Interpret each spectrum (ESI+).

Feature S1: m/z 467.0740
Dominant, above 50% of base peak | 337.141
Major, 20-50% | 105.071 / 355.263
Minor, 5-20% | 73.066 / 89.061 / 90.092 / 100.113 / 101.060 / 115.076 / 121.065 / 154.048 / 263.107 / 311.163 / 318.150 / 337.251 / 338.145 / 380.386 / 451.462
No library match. Formula: undetermined. Small ions: 105.071 C8H9+, 100.113 C6H14N+, 90.092 C4H12NO+. Retention 13.1 min.

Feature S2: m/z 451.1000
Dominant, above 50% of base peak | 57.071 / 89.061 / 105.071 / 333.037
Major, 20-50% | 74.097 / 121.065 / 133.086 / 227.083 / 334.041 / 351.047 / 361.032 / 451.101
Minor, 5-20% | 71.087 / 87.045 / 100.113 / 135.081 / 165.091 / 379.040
Assigned ions: 333.037 C17H10NaO6+, 105.071 C8H9+, 89.061 C4H9O2+, 57.071 C4H9+. Likely formula C22H20O9 ([M+Na]+, ion C22H20NaO9+). Retention 13.1 min.

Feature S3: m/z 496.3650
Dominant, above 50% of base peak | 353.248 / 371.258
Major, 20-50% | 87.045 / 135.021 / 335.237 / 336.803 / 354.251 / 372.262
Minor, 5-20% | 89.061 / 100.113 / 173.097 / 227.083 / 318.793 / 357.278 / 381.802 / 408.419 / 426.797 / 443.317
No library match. Formula: undetermined. Small ions: 100.113 C6H14N+, 89.061 C4H9O2+, 87.045 C4H7O2+. Retention 13.0 min.

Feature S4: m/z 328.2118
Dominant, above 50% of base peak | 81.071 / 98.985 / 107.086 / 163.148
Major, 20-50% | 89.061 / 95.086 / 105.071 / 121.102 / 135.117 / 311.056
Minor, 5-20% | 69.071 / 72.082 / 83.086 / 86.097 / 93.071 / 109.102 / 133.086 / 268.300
Peaks explained: 163.148 C12H19+, 121.102 C9H13+, 107.086 C8H11+, 105.071 C8H9+, 95.086 C7H11+, 81.071 C6H9+. The ion is C17H30NO5+. Retention 13.2 min.

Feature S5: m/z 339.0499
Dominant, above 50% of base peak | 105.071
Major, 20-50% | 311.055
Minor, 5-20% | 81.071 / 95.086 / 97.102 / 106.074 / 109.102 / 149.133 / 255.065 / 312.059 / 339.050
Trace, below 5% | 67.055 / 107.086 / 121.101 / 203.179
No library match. Formula: undetermined. Losses from the precursor: CO to 311.055. Small ions: 105.071 C8H9+, 97.102 C7H13+, 81.071 C6H9+. Retention 13.1 min.

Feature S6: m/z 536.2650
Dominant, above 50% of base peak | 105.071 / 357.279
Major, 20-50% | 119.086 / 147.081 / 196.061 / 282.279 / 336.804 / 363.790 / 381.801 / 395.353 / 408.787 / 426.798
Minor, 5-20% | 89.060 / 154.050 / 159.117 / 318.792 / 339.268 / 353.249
Ion formula probably C26H43NNaO7S+. This spectrum alone may not be enough to confirm it. Retention 13.0 min.

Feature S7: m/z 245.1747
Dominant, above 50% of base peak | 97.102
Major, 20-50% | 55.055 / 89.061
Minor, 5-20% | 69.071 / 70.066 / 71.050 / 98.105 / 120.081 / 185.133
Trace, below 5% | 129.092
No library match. Formula: undetermined. Small ions: 97.102 C7H13+, 89.061 C4H9O2+, 55.055 C4H7+. Retention 13.1 min.

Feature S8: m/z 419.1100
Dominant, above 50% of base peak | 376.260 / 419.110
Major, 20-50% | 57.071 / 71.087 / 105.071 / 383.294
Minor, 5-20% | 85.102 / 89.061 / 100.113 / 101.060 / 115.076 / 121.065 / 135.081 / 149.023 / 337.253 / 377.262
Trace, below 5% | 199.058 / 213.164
Ion formula probably C22H20NaO7+. Another ion of the same compound would help confirm this. Retention 13.2 min.

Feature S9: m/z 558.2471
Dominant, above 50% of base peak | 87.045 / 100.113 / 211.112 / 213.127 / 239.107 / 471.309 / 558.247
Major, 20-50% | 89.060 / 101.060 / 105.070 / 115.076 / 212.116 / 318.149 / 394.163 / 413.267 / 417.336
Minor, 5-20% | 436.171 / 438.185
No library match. Formula: undetermined. Small ions: 105.070 C8H9+, 100.113 C6H14N+, 87.045 C4H7O2+. Retention 13.0 min.

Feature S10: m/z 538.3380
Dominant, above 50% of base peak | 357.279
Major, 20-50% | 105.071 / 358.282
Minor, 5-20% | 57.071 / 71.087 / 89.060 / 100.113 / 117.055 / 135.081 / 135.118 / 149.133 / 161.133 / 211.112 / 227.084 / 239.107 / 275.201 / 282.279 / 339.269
Ion formula probably C29H48NO8+. Another ion of the same compound would help confirm this. Retention 13.0 min.

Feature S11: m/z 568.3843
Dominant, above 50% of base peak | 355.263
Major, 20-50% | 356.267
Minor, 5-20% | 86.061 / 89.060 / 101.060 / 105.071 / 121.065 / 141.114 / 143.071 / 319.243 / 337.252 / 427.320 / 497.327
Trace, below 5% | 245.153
Fragment formulas: 143.071 C7H11O3+, 105.071 C8H9+, 101.060 C5H9O2+. Likely formula C31H50O8 ([M+NH4]+, ion C31H54NO8+). Much of the strong signal is not assigned to this ion. Retention 13.1 min.

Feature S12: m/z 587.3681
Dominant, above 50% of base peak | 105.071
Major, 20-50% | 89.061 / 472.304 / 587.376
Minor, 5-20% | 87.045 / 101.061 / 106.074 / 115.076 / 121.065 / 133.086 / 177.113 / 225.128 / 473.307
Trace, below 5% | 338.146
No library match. Formula: undetermined. Small ions: 105.071 C8H9+, 89.061 C4H9O2+, 87.045 C4H7O2+. Retention 13.0 min.

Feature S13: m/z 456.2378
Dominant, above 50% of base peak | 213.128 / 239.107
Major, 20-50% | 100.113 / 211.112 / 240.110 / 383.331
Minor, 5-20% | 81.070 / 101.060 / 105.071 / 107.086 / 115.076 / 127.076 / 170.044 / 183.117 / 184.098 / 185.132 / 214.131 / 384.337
Assigned ions: 239.107 C16H15O2+, 213.128 C15H17O+, 211.112 C15H15O+. Ion formula probably C26H34NO6+. Retention 13.1 min.
Structure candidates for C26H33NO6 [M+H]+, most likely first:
  Erythroskyrin, CC1CC2OC(C=CC=CC=CC=CC=CC(O)=C3C(=O)C(C(C)C)N(C)C3=O)C(O)C2O1 (19%)
  other (81%)

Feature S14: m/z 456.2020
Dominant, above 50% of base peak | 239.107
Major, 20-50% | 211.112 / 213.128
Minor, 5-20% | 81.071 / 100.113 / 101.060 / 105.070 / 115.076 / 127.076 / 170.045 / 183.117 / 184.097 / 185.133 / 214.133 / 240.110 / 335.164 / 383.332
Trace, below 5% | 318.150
Peaks explained: 335.164 C22H23O3+, 239.107 C16H15O2+, 213.128 C15H17O+, 211.112 C15H15O+, 105.070 C8H9+, 100.113 C6H14N+. Ion formula probably C25H30NO7+. Retention 13.0 min.

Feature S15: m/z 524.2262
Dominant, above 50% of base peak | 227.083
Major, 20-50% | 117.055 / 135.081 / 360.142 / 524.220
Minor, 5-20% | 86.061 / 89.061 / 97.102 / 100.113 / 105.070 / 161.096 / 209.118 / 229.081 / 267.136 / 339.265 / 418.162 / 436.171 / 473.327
Likely formula C27H35NO8 ([M+Na]+, ion C27H35NNaO8+). Another ion of the same compound would help confirm this. Retention 12.9 min.

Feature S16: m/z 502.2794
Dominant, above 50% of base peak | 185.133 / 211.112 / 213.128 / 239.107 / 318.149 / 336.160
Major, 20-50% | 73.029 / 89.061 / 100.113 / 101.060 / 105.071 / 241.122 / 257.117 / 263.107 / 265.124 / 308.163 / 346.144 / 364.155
Peaks explained: 239.107 C16H15O2+, 213.128 C15H17O+, 211.112 C15H15O+, 185.133 C14H17+. Likely formula C28H39NO7 ([M+H]+, ion C28H40NO7+). Retention 13.0 min.

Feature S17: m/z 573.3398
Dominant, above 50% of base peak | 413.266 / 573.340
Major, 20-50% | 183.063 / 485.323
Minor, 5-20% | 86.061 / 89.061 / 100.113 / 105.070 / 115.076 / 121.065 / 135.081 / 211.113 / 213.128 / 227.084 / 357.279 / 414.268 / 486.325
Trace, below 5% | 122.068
Assigned ions: 485.323 C28H46NaO5+, 413.266 C24H38NaO4+, 183.063 C7H12NaO4+. Ion formula probably C31H50NaO8+. Retention 13.1 min.
Structure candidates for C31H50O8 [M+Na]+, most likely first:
  CC(CCC(=O)O)C1CCC2C3C(O)CC4CC(OC(=O)CCCCCC(=O)O)CCC4(C)C3CC(O)C12C (in silico) (8%)
  CC(=O)OC1OCCCC1OC(=O)CCC(C)C1CCC2C3C(O)CC4CC(O)CCC4(C)C3CC(O)C12C (4%)
  other (88%)

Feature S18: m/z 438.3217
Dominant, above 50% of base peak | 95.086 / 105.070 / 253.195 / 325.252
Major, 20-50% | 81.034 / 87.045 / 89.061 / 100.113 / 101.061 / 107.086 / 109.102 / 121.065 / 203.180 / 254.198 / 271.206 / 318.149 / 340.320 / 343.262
Fragments: 325.252 C23H33O+, 105.070 C8H9+, 95.086 C7H11+. Ion formula probably C25H44NO5+. Retention 12.9 min.

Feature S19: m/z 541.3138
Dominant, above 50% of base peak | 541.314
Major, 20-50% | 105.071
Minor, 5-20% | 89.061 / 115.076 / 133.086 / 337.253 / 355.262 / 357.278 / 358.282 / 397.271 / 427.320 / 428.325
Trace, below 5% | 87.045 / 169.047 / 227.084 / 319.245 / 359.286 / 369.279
Ion formula probably C30H46NaO7+. This scan alone may not settle the call. Retention 13.1 min.
Structure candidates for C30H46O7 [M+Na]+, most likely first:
  Cucurbitacin F, CC(C)(O)C=CC(=O)C(C)(O)C1C(O)CC2(C)C3CC=C4C(CC(O)C(O)C4(C)C)C3(C)C(=O)CC12C (11%)
  other (89%)

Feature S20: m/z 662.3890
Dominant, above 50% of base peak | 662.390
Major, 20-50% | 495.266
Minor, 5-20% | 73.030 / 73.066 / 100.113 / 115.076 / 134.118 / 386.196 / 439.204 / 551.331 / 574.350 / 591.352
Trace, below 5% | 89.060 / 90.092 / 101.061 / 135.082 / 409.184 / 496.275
Ion formula probably C32H57KN5O7+. Another ion of the same compound would help confirm this. Retention 13.0 min.

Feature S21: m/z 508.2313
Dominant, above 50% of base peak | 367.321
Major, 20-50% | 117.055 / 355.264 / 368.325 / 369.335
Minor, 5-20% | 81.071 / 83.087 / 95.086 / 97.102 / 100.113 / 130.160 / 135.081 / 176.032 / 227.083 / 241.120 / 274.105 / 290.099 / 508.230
Ion formula probably C27H35NNaO7+. Another ion of the same compound would help confirm this. Retention 13.0 min.

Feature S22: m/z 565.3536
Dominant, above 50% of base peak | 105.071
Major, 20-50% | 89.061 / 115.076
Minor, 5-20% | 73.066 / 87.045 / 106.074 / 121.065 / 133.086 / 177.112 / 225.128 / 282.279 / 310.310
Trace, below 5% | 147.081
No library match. Formula: undetermined. Small ions: 105.071 C8H9+, 89.061 C4H9O2+, 87.045 C4H7O2+. Retention 13.0 min.

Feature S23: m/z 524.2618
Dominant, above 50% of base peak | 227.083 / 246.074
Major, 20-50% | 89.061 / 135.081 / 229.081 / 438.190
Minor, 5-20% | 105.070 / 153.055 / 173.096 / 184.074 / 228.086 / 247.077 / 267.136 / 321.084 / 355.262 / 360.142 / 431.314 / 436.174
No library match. Ranked ion formulas (unconfirmed): C23H43NO10P+ 0.25. Small ions: 105.070 C8H9+, 89.061 C4H9O2+. Retention 13.1 min.

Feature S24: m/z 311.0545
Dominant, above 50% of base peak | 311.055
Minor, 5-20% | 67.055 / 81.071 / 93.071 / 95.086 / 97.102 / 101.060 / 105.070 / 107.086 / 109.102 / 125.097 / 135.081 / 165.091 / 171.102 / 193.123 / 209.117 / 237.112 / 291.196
Ion formula probably C17H11O6+. Another ion of the same compound would help confirm this. Retention 13.1 min.

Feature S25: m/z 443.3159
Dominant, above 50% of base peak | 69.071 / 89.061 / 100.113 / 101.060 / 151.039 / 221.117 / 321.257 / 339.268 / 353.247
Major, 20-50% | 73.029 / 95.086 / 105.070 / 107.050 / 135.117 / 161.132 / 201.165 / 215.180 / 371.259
Ion formula probably C28H43O4+. Retention 12.9 min.

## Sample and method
Source: Fusarium fujikuroi
Acquired on: Q Exactive
Study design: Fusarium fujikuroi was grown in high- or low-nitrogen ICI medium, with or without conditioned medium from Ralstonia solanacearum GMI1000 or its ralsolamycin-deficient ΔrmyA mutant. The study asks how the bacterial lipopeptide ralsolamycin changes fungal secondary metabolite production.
Medium: low-nitrogen ICI medium (6 mM NH4NO3)
Treatment: unconditioned medium control
Material: culture extract
Dataset: Fusarium
Tags: Co-Culture 10% ICI 100% ICI
Repository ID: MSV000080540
